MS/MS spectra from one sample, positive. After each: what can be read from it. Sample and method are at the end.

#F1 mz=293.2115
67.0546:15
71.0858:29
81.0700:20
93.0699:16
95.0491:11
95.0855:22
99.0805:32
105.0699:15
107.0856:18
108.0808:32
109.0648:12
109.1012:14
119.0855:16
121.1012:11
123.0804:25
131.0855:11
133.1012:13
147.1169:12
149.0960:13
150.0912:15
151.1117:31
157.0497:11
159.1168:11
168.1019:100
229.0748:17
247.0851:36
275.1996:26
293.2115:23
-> The ion is C18H29O3+. Confidence 1.00. It comes off at 3.5 min.
Peak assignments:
67.0546 = C5H7+
71.0858 = C5H11+
81.0700 = C6H9+
93.0699 = C7H9+
95.0491 = C6H7O+ loss of C12H22O2
95.0855 = C7H11+ loss of C11H18O3
99.0805 = C6H11O+ loss of C12H18O2
105.0699 = C8H9+ loss of C10H20O3
107.0856 = C8H11+ loss of C10H18O3
109.0648 = C7H9O+ loss of C11H20O2
109.1012 = C8H13+ loss of C10H16O3
119.0855 = C9H11+ loss of C9H18O3
123.0804 = C8H11O+ loss of C10H18O2
131.0855 = C10H11+ loss of C8H18O3
147.1169 = C11H15+ loss of C7H14O3
149.0960 = C10H13O+ loss of C8H16O2
151.1117 = C10H15O+ loss of C8H14O2
159.1168 = C12H15+ loss of C6H14O3
275.1996 = C18H27O2+ loss of H2O
293.2115 = precursor

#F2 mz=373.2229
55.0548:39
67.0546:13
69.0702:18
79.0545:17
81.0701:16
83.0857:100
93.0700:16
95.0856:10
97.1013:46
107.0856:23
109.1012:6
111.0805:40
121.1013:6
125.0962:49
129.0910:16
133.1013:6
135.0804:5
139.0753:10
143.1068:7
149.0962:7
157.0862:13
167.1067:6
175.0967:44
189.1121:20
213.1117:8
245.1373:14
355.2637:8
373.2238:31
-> Best ion formula, uncertain: C19H33O7+. Confidence 0.88. It comes off at 3.5 min.
Peak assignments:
55.0548 = C4H7+
67.0546 = C5H7+
69.0702 = C5H9+
79.0545 = C6H7+
81.0701 = C6H9+
83.0857 = C6H11+
93.0700 = C7H9+
95.0856 = C7H11+
97.1013 = C7H13+
107.0856 = C8H11+
109.1012 = C8H13+
111.0805 = C7H11O+
125.0962 = C8H13O+
129.0910 = C7H13O2+
135.0804 = C9H11O+
139.0753 = C8H11O2+
143.1068 = C8H15O2+
149.0962 = C10H13O+
157.0862 = C8H13O3+
167.1067 = C10H15O2+
175.0967 = C8H15O4+ loss of C11H18O3
189.1121 = C9H17O4+ loss of C10H16O3
213.1117 = C11H17O4+ loss of C8H16O3
245.1373 = C12H21O5+ loss of C7H12O2
373.2238 = precursor

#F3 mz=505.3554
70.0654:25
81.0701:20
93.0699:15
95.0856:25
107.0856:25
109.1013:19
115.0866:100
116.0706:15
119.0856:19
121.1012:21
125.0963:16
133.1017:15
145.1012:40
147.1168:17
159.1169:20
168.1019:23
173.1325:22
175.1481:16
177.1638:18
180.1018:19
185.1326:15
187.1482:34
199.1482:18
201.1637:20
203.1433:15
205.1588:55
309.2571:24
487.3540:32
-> By mass alone: 173.1325 C13H17+, 159.1169 C12H15+, 147.1168 C11H15+, 145.1012 C11H13+, 119.0856 C9H11+, 116.0706 C5H10NO2+, 115.0866 C5H11N2O+, 109.1013 C8H13+, 107.0856 C8H11+, 95.0856 C7H11+, 93.0699 C7H9+, 81.0701 C6H9+, 70.0654 C4H8N+. Possible markers: 70.0654 (proline immonium). It comes off at 3.5 min.

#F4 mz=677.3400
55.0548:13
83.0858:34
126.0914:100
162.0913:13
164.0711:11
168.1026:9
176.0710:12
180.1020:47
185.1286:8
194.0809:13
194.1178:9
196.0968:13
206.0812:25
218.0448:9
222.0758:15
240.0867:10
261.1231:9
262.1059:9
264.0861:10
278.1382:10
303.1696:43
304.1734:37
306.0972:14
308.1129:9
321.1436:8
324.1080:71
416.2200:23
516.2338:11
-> By mass alone: 83.0858 C6H11+, 55.0548 C4H7+. It comes off at 3.6 min.

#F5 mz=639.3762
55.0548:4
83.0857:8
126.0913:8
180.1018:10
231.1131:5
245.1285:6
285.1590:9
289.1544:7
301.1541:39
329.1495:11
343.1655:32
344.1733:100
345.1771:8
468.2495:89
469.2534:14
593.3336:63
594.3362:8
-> Best ion formula, uncertain: C35H51N4O7+. Class: Tetrapyrroles and derivatives. Confidence 0.77. It comes off at 3.6 min.
Peak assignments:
55.0548 = C4H7+
83.0857 = C6H11+
126.0913 = C7H12NO+
180.1018 = C10H14NO2+
231.1131 = C13H15N2O2+
245.1285 = C14H17N2O2+
285.1590 = C17H21N2O2+
289.1544 = C16H21N2O3+
301.1541 = C17H21N2O3+
329.1495 = C18H21N2O4+
343.1655 = C19H23N2O4+
344.1733 = C19H24N2O4+•
468.2495 = C26H34N3O5+ loss of C9H17NO2
593.3336 = C33H45N4O6+ loss of C2H6O

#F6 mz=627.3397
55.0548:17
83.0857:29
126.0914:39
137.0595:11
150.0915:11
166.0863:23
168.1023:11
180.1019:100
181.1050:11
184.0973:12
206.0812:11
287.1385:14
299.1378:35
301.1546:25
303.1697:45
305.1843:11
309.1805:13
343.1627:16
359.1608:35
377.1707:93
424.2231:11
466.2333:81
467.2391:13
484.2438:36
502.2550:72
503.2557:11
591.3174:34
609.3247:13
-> Ion C33H47N4O8+, likely [M+H]+ of C33H46N4O8; structure open. Class: Tetrapyrroles and derivatives. Confidence 0.90. It comes off at 3.8 min.
Peak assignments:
55.0548 = C4H7+
83.0857 = C6H11+
126.0914 = C7H12NO+
137.0595 = C8H9O2+
150.0915 = C9H12NO+
166.0863 = C9H12NO2+
168.1023 = C9H14NO2+
180.1019 = C10H14NO2+
184.0973 = C9H14NO3+
206.0812 = C11H12NO3+
287.1385 = C16H19N2O3+
299.1378 = C17H19N2O3+
301.1546 = C17H21N2O3+
303.1697 = C17H23N2O3+
309.1805 = C16H25N2O4+
359.1608 = C19H23N2O5+
377.1707 = C19H25N2O6+
424.2231 = C24H30N3O4+
466.2333 = C26H32N3O5+ loss of C7H15NO3
484.2438 = C26H34N3O6+ loss of C7H13NO2
502.2550 = C26H36N3O7+ loss of C7H11NO
591.3174 = C33H43N4O6+ loss of 2 H2O
609.3247 = C33H45N4O7+ loss of H2O

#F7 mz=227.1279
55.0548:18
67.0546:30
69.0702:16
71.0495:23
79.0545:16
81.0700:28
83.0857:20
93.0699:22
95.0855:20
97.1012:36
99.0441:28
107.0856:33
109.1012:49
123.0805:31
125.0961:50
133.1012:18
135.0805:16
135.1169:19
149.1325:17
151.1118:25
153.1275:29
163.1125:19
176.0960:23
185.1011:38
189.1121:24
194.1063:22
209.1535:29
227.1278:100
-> Ion C12H19O4+, likely [M+H]+ of C12H18O4; structure open. Confidence 0.74. It comes off at 3.8 min.
Peak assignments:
55.0548 = C4H7+ loss of C8H12O4
67.0546 = C5H7+ loss of C7H12O4
69.0702 = C5H9+ loss of C7H10O4
71.0495 = C4H7O+ loss of C8H12O3
79.0545 = C6H7+ loss of C6H12O4
81.0700 = C6H9+ loss of C6H10O4
83.0857 = C6H11+ loss of C6H8O4
93.0699 = C7H9+ loss of C5H10O4
95.0855 = C7H11+ loss of C5H8O4
97.1012 = C7H13+ loss of C5H6O4
99.0441 = C5H7O2+ loss of C7H12O2
107.0856 = C8H11+ loss of C4H8O4
109.1012 = C8H13+ loss of C4H6O4
123.0805 = C8H11O+ loss of C4H8O3
125.0961 = C8H13O+ loss of C4H6O3
135.0805 = C9H11O+ loss of C3H8O3
149.1325 = C11H17+ loss of CH2O4
151.1118 = C10H15O+ loss of C2H4O3
153.1275 = C10H17O+ loss of C2H2O3
163.1125 = C11H15O+ loss of CH2O2 + H2O
189.1121 = C9H17O4+ loss of C3H2
227.1278 = precursor

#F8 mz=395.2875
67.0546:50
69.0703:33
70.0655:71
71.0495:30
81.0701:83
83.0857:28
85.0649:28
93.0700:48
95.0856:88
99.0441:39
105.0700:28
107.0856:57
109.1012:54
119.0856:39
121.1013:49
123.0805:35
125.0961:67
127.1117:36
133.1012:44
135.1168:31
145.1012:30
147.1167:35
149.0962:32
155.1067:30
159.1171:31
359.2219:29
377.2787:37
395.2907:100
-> Best ion formula, uncertain: C22H39N2O4+. Confidence 0.72. It comes off at 3.8 min.
Peak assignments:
67.0546 = C5H7+
69.0703 = C5H9+
70.0655 = C4H8N+
71.0495 = C4H7O+
81.0701 = C6H9+
83.0857 = C6H11+
85.0649 = C5H9O+
93.0700 = C7H9+
95.0856 = C7H11+
99.0441 = C5H7O2+
105.0700 = C8H9+
107.0856 = C8H11+
109.1012 = C8H13+
119.0856 = C9H11+
123.0805 = C8H11O+
125.0961 = C8H13O+
127.1117 = C8H15O+
145.1012 = C11H13+
147.1167 = C11H15+
149.0962 = C10H13O+
155.1067 = C9H15O2+
159.1171 = C12H15+
377.2787 = C22H37N2O3+ loss of H2O
395.2907 = precursor

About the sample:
Sample origin: Homo sapiens
Mass spectrometer: Q Exactive
Preparation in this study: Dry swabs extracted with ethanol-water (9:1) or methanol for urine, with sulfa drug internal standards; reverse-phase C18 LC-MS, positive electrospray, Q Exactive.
Run details: material: feces; method: C18 positive ESI, Q Exactive; clinical group: healthy; extract: ethanol-water (9:1)
Study: Amerindians UrbanizationGradient
MassIVE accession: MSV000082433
